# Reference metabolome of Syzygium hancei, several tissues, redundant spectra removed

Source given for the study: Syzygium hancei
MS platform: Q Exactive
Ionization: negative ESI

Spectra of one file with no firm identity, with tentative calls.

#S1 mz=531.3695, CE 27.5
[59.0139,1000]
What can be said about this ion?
Ion C32H51O6-, likely [M-H]- of C32H52O6; structure open. Estimated probability 0.79.
Peak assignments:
- m/z 59.0139 C2H3O2-

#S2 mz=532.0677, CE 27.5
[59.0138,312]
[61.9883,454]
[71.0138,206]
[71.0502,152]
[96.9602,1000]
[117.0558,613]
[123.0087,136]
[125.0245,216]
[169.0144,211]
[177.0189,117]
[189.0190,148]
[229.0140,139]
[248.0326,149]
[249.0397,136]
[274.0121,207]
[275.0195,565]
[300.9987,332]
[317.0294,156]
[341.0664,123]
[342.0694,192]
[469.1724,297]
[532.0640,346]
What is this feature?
Fragments with one fitting formula: 125.0245 C6H5O3-, 117.0558 C5H9O3-, 71.0502 C4H7O-, 71.0138 C3H3O2-, 59.0138 C2H3O2-. No formula scored well. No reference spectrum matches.

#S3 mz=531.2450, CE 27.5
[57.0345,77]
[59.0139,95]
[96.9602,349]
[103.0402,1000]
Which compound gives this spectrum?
Tentative composition C25H39O12-. Estimated probability 0.81.
Peak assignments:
- m/z 57.0345 C3H5O-
- m/z 59.0139 C2H3O2-
- m/z 103.0402 C4H7O3-

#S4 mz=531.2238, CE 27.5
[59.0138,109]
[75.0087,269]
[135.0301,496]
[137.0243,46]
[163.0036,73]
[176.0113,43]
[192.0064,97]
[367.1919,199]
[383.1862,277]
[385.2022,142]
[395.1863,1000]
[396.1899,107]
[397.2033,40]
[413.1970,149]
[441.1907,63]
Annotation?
Tentative composition C28H35O10-. Estimated probability 0.84.
Peak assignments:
- m/z 59.0138 C2H3O2-
- m/z 75.0087 C2H3O3-
- m/z 135.0301 C4H7O5-
- m/z 137.0243 C7H5O3-
- m/z 367.1919 C23H27O4-
- m/z 383.1862 C23H27O5-
- m/z 385.2022 C23H29O5-
- m/z 395.1863 C24H27O5-
- m/z 397.2033 C24H29O5-
- m/z 413.1970 C24H29O6-

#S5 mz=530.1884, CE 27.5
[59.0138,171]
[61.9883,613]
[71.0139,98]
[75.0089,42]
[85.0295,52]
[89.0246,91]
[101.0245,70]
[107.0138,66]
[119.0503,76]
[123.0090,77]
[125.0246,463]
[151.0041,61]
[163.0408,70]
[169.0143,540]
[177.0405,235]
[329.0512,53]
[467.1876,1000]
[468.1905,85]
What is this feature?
Fragments with one fitting formula: 125.0246 C6H5O3-, 101.0245 C4H5O3-, 89.0246 C3H5O3-, 85.0295 C4H5O2-, 71.0139 C3H3O2-, 59.0138 C2H3O2-. No formula scored well. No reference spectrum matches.

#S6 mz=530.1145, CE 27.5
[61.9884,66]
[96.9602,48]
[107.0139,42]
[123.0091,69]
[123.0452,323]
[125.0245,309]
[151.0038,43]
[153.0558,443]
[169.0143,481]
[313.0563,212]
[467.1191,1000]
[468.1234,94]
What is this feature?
Fragments with one fitting formula: 153.0558 C8H9O3-, 125.0245 C6H5O3-, 123.0452 C7H7O2-. Tentative formulas, best first: C25H26NO8P2-, score 0.17. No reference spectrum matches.

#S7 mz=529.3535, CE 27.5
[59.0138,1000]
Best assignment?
Ion C32H49O6-, likely [M-H]- of C32H50O6; structure open. Estimated probability 0.82.
Peak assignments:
- m/z 59.0138 C2H3O2-

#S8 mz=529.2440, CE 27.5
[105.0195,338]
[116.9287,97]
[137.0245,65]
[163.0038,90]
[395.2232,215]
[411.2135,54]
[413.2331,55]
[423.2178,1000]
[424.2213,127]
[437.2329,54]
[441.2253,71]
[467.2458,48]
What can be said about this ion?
Tentative composition C29H37O9-. Estimated probability 0.60.
Peak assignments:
- m/z 105.0195 C3H5O4-
- m/z 137.0245 C7H5O3-
- m/z 395.2232 C25H31O4-
- m/z 413.2331 C25H33O5-
- m/z 423.2178 C26H31O5-
- m/z 437.2329 C27H33O5-
- m/z 467.2458 C28H35O6-

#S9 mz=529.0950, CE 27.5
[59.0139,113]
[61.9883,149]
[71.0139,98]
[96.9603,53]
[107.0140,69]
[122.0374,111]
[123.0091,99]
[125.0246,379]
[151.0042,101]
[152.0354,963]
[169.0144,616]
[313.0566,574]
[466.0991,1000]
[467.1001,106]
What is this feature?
Tentative formulas, best first: C20H21N2O15-, score 0.74. Under C20H21N2O15-: main product ions: 313.0566 C13H13O9-, 169.0144 C7H5O5-, 152.0354 C7H6NO3-, 125.0246 C6H5O3-, 71.0139 C3H3O2-, 59.0139 C2H3O2-. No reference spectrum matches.

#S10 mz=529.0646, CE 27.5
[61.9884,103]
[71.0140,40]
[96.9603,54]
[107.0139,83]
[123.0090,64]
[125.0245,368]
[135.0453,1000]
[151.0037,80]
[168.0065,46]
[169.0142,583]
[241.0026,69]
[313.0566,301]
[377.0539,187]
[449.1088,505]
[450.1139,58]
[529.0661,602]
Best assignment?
Losses from the precursor: SO3 to 449.1088. Fragments with one fitting formula: 125.0245 C6H5O3-. No formula scored well. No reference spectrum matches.

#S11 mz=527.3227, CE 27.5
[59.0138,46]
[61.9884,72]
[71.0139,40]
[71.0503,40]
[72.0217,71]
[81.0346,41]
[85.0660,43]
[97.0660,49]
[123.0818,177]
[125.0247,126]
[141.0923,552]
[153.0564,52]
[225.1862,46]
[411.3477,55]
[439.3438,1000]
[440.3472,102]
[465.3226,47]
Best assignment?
Tentative composition C28H47O9-. Estimated probability 0.80.
Peak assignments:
- m/z 59.0138 C2H3O2-
- m/z 71.0139 C3H3O2-
- m/z 71.0503 C4H7O-
- m/z 81.0346 C5H5O-
- m/z 85.0660 C5H9O-
- m/z 97.0660 C6H9O-
- m/z 123.0818 C8H11O-
- m/z 125.0247 C6H5O3-
- m/z 141.0923 C8H13O2-
- m/z 153.0564 C8H9O3-
- m/z 225.1862 C14H25O2-
- m/z 411.3477 C25H47O4-
- m/z 439.3438 C26H47O5-
- m/z 465.3226 C27H45O6-

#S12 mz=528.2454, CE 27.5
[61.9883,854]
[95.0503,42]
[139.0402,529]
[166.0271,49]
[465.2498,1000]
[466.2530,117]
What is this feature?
Tentative formulas, best first: C25H38NO11-, score 0.89. Under C25H38NO11-: fragment formulas: 139.0402 C7H7O3-, 95.0503 C6H7O-. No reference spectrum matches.

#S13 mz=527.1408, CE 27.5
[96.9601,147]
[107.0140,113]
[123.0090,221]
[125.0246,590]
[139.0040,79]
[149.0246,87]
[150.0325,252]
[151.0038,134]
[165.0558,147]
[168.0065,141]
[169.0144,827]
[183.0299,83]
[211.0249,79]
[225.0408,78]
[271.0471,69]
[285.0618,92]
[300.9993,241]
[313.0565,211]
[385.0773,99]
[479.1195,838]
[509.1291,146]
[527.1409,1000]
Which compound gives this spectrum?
[M-H]- of C23H28O14; a weak lead is COc1cc(C(O)C(CO)OC2OC(COC(=O)c3cc(O)c(O)c(O)c3)C(O)C(O)C2O)ccc1O or something close to it. Estimated probability 0.51.
Peak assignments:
- m/z 125.0246 C6H5O3-
- m/z 149.0246 C8H5O3-
- m/z 150.0325 C8H6O3-•
- m/z 165.0558 C9H9O3-
- m/z 168.0065 C7H4O5-•
- m/z 169.0144 C7H5O5-
- m/z 183.0299 C8H7O5-
- m/z 211.0249 C9H7O6-
- m/z 225.0408 C10H9O6-
- m/z 271.0471 C11H11O8-
- m/z 285.0618 C12H13O8-
- m/z 313.0565 C13H13O9-
- m/z 385.0773 C16H17O11-
- m/z 479.1195 C22H23O12-
- m/z 527.1409 C23H27O14- precursor

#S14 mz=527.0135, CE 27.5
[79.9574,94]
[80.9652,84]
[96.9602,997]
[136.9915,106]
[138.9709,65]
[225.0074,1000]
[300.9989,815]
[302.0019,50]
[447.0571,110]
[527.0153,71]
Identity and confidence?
Losses from the precursor: SO3 to 447.0571. Tentative formulas, best first: C20H15O15S-, score 0.33. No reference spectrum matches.

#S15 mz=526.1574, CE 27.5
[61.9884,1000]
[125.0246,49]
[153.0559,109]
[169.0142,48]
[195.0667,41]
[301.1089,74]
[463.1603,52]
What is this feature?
Tentative formulas, best first: C23H28NO13-, score 0.81. Under C23H28NO13-: fragments: 301.1089 C17H17O5-, 195.0667 C10H11O4-, 169.0142 C7H5O5-, 153.0559 C8H9O3-, 125.0246 C6H5O3-. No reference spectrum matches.

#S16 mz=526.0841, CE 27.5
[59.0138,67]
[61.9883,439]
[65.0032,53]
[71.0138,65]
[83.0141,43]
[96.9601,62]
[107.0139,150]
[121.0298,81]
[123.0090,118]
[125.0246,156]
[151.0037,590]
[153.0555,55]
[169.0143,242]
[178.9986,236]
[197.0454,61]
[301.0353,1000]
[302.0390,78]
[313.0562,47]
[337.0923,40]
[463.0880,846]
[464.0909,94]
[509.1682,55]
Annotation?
Fragments with one fitting formula: 169.0143 C7H5O5-, 125.0246 C6H5O3-, 71.0138 C3H3O2-, 59.0138 C2H3O2-. No formula scored well. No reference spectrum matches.

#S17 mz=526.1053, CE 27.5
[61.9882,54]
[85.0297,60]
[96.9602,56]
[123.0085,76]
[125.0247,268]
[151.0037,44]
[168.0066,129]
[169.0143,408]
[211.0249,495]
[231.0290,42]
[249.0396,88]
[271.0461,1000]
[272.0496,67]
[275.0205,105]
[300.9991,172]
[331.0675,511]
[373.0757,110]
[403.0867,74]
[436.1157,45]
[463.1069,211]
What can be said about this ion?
Tentative formulas, best first: C26H19F3N3O4S-, score 0.64. Top candidate: [M-H]- of C26H20F3N3O4S. Under C26H19F3N3O4S-: assigned ions: 436.1157 C23H19FN3O3S-, 275.0205 C11H9F2O4S-, 249.0396 C13H10FO2S-, 231.0290 C13H8FOS-, 211.0249 C7H9F2O3S-, 169.0143 C5H7F2O2S-, 96.9602 HO4S-, 85.0297 C4H5O2-. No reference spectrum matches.

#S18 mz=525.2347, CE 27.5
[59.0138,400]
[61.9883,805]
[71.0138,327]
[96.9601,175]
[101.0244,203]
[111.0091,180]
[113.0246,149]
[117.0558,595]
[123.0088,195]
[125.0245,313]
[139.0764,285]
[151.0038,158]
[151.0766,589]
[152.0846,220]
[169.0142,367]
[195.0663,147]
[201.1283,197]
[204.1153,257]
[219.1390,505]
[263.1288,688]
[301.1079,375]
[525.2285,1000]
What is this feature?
Losses from the precursor: C12H20O10 to 201.1283. Fragments with one fitting formula: 151.0766 C9H11O2-, 125.0245 C6H5O3-, 117.0558 C5H9O3-, 113.0246 C5H5O3-, 111.0091 C5H3O3-, 101.0244 C4H5O3-, 71.0138 C3H3O2-, 59.0138 C2H3O2-. No formula scored well. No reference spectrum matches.

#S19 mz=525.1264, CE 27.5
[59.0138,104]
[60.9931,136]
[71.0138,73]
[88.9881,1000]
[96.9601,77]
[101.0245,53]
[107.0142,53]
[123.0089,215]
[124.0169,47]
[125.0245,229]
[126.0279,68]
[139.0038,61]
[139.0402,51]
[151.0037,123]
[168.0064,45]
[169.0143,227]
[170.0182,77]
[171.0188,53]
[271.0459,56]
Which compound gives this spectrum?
Fragments with one fitting formula: 139.0402 C7H7O3-, 125.0245 C6H5O3-, 101.0245 C4H5O3-, 71.0138 C3H3O2-, 59.0138 C2H3O2-. No formula scored well. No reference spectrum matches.

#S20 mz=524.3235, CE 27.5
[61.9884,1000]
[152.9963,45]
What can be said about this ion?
Tentative composition C28H46NO8-. Estimated probability 0.64.

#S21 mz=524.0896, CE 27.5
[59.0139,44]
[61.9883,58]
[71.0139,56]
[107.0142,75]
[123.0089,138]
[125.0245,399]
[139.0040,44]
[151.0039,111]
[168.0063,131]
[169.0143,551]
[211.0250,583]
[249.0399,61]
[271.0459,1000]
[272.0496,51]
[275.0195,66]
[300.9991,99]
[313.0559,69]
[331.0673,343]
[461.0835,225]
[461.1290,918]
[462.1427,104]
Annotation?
Fragments with one fitting formula: 125.0245 C6H5O3-, 71.0139 C3H3O2-. No formula scored well. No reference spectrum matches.

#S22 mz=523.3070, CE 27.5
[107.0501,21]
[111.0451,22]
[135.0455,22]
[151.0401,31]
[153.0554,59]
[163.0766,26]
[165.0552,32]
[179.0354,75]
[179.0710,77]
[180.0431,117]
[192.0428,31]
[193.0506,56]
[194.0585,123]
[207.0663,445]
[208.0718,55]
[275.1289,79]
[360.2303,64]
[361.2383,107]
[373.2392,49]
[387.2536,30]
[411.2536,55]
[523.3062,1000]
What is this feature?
Tentative composition C32H43O6-. Estimated probability 0.60.
Peak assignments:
- m/z 107.0501 C7H7O-
- m/z 111.0451 C6H7O2-
- m/z 135.0455 C8H7O2-
- m/z 151.0401 C8H7O3-
- m/z 153.0554 C8H9O3-
- m/z 163.0766 C10H11O2-
- m/z 165.0552 C9H9O3-
- m/z 179.0354 C9H7O4-
- m/z 179.0710 C10H11O3-
- m/z 180.0431 C9H8O4-•
- m/z 193.0506 C10H9O4-
- m/z 194.0585 C10H10O4-•
- m/z 207.0663 C11H11O4-
- m/z 275.1289 C16H19O4-
- m/z 360.2303 C22H32O4-•
- m/z 361.2383 C22H33O4-
- m/z 373.2392 C23H33O4-
- m/z 387.2536 C24H35O4-
- m/z 411.2536 C26H35O4-
- m/z 523.3062 C32H43O6- precursor
